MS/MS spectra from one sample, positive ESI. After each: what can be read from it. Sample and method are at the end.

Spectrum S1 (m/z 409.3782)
81.070 6 C6H9+
95.085 16 C7H11+
107.085 8 C8H11+
109.100 25 C8H13+
121.100 12 C9H13+
123.116 14 C9H15+
135.116 19 C10H15+
137.131 8 C10H17+
147.116 7 C11H15+
149.131 40 C11H17+
161.131 6 C12H17+
163.146 14 C12H19+
175.146 6 C13H19+
177.162 8 C13H21+
189.162 8 C14H21+
191.178 68 C14H23+
192.181 13
203.178 34 C15H23+
204.181 5
205.194 49 C15H25+
206.196 8
217.193 25 C16H25+
219.209 10 C16H27+
231.209 7 C17H27+
257.225 5 C19H29+
271.240 5 C20H31+
299.270 6 C22H35+
409.381 100 C30H49+ precursor
Result: Tentative composition C30H49+. A better scan would help confirm this. Observed at 17.2 min.

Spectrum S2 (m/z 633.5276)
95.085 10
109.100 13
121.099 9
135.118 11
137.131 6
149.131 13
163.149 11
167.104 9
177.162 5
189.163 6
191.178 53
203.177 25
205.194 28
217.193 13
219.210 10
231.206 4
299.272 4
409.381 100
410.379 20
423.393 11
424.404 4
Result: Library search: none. Candidate ion formulas, none certain: C43H69O3+ (score 0.19, explains 93%). By mass alone: 163.149 C12H19+, 135.118 C10H15+. Observed at 17.2 min.

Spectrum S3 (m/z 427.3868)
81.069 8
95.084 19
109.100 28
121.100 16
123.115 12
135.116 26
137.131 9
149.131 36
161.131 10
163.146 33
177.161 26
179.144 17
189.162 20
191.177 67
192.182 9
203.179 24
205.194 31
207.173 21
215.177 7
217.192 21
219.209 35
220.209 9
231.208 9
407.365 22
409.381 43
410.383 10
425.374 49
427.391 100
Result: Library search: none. Candidate ion formulas, none certain: C25H51N2O3+ (score 0.21, explains 94%). Observed at 17.2 min.

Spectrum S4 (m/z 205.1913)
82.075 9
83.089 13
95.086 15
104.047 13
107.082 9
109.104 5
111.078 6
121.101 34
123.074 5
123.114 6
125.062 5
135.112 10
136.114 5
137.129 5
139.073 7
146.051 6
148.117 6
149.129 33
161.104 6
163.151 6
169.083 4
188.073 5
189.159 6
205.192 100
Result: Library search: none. Formula: undetermined. Mass differences fit C4H8 to 149.129, C5H8 to 137.129. Observed at 17.2 min.

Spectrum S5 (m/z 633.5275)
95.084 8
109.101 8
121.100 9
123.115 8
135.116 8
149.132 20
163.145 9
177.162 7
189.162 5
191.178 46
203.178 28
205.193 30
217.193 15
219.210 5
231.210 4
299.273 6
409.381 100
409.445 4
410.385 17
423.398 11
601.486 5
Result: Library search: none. Candidate ion formulas, none certain: C43H69O3+ (score 0.15, explains 90%). Observed at 17.2 min.

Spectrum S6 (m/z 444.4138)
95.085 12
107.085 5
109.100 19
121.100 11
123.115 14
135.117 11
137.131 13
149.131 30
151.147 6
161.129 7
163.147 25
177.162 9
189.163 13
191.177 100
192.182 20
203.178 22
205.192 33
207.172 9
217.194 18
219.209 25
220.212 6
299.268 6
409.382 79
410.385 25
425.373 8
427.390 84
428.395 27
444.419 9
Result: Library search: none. Candidate ion formulas, none certain: C25H54N3O3+ (score 0.17, explains 96%). Mass differences fit NH3 to 427.390. By mass alone: 135.117 C10H15+. Observed at 17.3 min.

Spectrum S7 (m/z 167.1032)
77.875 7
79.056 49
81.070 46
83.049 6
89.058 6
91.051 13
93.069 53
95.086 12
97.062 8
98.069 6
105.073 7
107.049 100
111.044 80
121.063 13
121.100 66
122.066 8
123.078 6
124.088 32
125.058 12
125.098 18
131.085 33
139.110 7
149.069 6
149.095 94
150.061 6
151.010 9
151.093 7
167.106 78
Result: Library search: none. Formula: undetermined. By mass alone: 89.058 C4H9O2+. Observed at 17.3 min.

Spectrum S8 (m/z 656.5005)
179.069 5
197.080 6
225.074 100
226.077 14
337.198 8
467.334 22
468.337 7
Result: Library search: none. Candidate ion formulas, none certain: C37H71NO6P+ (score 0.50, explains 100%). Observed at 17.3 min.

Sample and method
Organism: Euphorbia lathyris
Acquired on: Maxis II q-TOF
Preparation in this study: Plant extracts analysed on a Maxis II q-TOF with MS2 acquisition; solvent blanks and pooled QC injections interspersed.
Material: stem
Title: Various plant parts
Keywords: Euphorbia, LC-MS
